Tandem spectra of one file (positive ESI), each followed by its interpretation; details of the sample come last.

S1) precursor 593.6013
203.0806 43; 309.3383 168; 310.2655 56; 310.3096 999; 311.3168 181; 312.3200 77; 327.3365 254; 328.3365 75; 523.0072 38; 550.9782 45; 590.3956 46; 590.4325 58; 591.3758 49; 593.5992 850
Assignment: Tentatively CCCCCCCCCCCCCCCCCC(=O)NCCNC(=O)CCCCCCCCCCCCCCCCC or a related isomer (C38H76N2O2, [M+H]+). A better scan would help confirm this. Retention 10.8 min.
Ranked candidates for C38H76N2O2 [M+H]+: CCCCCCCCCCCCCCCCCC(=O)NCCNC(=O)CCCCCCCCCCCCCCCCC 61%; something else 39%
Peak formulas, by exact mass: 310.3096 C20H40NO+; 327.3365 C20H43N2O+; 593.5992 precursor

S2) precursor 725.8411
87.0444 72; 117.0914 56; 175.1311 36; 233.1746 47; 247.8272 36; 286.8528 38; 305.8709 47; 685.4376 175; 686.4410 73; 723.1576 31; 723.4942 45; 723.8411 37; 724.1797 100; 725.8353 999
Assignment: Low-mass fragments fit 117.0914 C6H13O2+, 87.0444 C4H7O2+. Formula: undetermined. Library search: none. Retention 10.9 min.

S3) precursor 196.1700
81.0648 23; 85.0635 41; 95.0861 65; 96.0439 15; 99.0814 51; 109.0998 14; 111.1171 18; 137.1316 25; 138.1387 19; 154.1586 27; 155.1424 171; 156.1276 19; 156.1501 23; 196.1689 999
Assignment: Ion formula probably C12H22NO+. Retention 11.0 min.
Peak formulas, by exact mass: 95.0861 C7H11+ loss of C5H11NO; 96.0439 C5H6NO+ loss of C7H16; 111.1171 C8H15+ loss of C4H7NO; 137.1316 C10H17+ loss of C2H5NO; 154.1586 C10H20N+ loss of C2H2O; 155.1424 C10H19O+ loss of C2H3N; 196.1689 precursor

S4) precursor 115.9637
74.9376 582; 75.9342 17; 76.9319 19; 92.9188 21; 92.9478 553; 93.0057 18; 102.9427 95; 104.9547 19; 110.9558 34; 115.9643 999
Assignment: Reads as inorganic or metal-containing ion. Retention 11.1 min.

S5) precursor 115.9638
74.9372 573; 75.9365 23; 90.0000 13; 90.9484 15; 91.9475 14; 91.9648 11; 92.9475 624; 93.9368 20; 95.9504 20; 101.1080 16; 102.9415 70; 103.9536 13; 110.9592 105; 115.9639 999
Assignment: Reads as inorganic or metal-containing ion. Retention 11.1 min.

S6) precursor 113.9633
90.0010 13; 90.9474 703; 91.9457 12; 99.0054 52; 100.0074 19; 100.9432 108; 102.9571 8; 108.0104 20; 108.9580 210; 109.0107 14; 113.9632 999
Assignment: Reads as inorganic or metal-containing ion. Retention 11.1 min.

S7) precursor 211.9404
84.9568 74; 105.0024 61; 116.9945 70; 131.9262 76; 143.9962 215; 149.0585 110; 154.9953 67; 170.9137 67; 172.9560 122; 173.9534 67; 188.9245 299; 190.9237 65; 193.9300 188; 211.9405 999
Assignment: Reads as inorganic or metal-containing ion. Retention 11.1 min.

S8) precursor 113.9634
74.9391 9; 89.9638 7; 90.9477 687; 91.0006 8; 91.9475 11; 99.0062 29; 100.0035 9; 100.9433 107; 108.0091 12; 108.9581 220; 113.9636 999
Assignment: Reads as inorganic or metal-containing ion. Retention 11.1 min.

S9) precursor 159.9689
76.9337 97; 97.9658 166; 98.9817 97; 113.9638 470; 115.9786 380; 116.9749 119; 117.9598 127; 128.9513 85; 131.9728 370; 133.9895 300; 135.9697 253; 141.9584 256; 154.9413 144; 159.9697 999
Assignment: Reads as inorganic or metal-containing ion. Retention 11.1 min.

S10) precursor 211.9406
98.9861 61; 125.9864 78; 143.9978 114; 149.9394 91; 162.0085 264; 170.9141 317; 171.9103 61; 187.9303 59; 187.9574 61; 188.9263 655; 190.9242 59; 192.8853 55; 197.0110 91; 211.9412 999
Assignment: Reads as inorganic or metal-containing ion. Retention 11.1 min.

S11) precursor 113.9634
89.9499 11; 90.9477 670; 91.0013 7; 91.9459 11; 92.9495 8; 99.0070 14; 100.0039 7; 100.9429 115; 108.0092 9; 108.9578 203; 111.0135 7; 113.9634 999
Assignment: Reads as inorganic or metal-containing ion. Retention 11.1 min.

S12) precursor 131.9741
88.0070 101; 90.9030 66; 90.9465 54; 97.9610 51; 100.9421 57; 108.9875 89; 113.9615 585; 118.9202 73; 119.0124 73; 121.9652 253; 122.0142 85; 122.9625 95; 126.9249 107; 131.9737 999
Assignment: Reads as inorganic or metal-containing ion. Retention 11.1 min.

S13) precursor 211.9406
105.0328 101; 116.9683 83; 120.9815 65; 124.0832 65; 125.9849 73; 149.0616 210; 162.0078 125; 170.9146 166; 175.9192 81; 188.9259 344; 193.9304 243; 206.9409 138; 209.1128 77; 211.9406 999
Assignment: Reads as inorganic or metal-containing ion. Retention 11.1 min.

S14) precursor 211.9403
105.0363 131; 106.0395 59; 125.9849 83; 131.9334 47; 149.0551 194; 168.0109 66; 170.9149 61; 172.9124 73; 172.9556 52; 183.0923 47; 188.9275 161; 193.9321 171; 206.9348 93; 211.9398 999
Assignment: Reads as inorganic or metal-containing ion. Retention 11.2 min.

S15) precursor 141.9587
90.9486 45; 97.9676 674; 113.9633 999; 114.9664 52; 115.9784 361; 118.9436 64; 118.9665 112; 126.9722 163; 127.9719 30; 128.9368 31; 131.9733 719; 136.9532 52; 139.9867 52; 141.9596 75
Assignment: Reads as inorganic or metal-containing ion. Retention 11.2 min.

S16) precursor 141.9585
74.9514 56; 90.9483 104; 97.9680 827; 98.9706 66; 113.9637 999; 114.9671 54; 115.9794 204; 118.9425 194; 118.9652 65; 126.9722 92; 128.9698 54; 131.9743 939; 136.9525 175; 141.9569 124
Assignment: Reads as inorganic or metal-containing ion. Retention 11.2 min.

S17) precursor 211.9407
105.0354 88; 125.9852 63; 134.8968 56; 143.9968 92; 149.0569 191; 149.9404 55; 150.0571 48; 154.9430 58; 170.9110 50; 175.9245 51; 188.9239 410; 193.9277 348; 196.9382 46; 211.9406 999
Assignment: Ion formula probably C3H3NO6PS+. A better scan would help confirm this. Retention 11.2 min.

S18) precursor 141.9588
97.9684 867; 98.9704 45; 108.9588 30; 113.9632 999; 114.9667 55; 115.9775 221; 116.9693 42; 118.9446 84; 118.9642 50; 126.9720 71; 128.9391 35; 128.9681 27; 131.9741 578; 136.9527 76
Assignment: Reads as inorganic or metal-containing ion. Retention 11.2 min.

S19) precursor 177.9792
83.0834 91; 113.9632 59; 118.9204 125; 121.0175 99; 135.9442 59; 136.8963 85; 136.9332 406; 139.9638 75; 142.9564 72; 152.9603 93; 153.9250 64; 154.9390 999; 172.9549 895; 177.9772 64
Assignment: Reads as inorganic or metal-containing ion. Retention 11.2 min.

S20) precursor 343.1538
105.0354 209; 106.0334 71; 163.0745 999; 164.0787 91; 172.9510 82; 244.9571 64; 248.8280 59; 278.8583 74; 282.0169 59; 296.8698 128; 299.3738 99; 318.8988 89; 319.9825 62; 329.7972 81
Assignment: [M+H]+ of C20H22O5; probably Di(propylene glycol) dibenzoate, CC(COCC(C)OC(=O)c1ccccc1)OC(=O)c1ccccc1 or a near isomer. Retention 11.3 min.
Ranked candidates for C20H22O5 [M+H]+: Di(propylene glycol) dibenzoate, CC(COCC(C)OC(=O)c1ccccc1)OC(=O)c1ccccc1 43%; 3-(3-benzoyloxypropoxy)propyl benzoate, O=C(OCCCOCCCOC(=O)c1ccccc1)c1ccccc1 6%; 2-(2-benzoyloxypropoxy)propyl benzoate, CC(COC(=O)c1ccccc1)OCC(C)OC(=O)c1ccccc1 5%; something else 46%
Peak formulas, by exact mass: 163.0745 C10H11O2+ loss of C10H12O3

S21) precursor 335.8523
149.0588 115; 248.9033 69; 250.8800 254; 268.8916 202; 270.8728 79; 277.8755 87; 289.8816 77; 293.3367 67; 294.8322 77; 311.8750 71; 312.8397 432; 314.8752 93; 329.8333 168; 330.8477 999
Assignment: Reads as inorganic or metal-containing ion. Retention 11.3 min.

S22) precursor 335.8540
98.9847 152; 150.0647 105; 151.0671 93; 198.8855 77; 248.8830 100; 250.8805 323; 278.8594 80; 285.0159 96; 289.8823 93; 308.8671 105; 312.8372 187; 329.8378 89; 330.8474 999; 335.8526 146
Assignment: Reads as inorganic or metal-containing ion. Retention 11.3 min.

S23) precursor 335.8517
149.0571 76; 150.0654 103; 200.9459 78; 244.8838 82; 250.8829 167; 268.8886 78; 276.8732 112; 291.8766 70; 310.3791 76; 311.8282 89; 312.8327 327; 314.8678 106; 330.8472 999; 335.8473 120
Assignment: Reads as inorganic or metal-containing ion. Retention 11.3 min.

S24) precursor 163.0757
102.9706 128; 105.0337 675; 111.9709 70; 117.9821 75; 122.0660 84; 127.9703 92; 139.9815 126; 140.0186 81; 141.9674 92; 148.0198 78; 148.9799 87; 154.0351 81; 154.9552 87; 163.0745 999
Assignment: Composition C10H11O2+; not identified further. A better scan would help confirm this. Retention 11.3 min.

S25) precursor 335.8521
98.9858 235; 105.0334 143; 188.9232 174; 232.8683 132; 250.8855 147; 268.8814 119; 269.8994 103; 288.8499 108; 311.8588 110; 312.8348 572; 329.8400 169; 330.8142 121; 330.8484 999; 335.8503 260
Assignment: Reads as inorganic or metal-containing ion. Retention 11.3 min.

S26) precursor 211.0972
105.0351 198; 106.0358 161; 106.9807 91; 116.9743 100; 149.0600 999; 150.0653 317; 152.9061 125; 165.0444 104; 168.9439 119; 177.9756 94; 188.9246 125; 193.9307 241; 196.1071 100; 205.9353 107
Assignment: Composition C11H15O4+; not identified further. A better scan would help confirm this. Some main peaks are unassigned, so the spectrum may be mixed. Retention 11.3 min.

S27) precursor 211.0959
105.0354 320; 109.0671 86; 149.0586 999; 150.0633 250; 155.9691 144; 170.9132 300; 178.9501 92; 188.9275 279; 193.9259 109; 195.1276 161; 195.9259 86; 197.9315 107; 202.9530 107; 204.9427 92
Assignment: Composition C11H15O4+; not identified further. A better scan would help confirm this. Some main peaks are unassigned, so the spectrum may be mixed. Retention 11.3 min.

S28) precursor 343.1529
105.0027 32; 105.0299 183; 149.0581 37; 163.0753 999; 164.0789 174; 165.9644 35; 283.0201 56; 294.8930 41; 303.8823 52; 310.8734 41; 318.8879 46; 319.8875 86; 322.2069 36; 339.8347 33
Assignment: [M+H]+ of C20H22O5; probably Di(propylene glycol) dibenzoate, CC(COCC(C)OC(=O)c1ccccc1)OC(=O)c1ccccc1 or a near isomer. A better scan would help confirm this. Retention 11.4 min.
Ranked candidates for C20H22O5 [M+H]+: Di(propylene glycol) dibenzoate, CC(COCC(C)OC(=O)c1ccccc1)OC(=O)c1ccccc1 47%; 2-(2-benzoyloxypropoxy)propyl benzoate, CC(COC(=O)c1ccccc1)OCC(C)OC(=O)c1ccccc1 7%; 3-(3-benzoyloxypropoxy)propyl benzoate, O=C(OCCCOCCCOC(=O)c1ccccc1)c1ccccc1 5%; something else 41%
Peak formulas, by exact mass: 163.0753 C10H11O2+ loss of C10H12O3

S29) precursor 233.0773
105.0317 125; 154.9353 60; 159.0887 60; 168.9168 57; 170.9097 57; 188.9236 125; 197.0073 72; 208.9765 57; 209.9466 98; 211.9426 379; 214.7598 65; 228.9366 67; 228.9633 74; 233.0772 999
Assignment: Ion formula probably C11H14NaO4+. Another ion of the same compound would help confirm this. Retention 11.4 min.

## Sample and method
Organism or sample type: Homo sapiens
MS platform: maXis
Material: feces
Project: Danone fermentation study
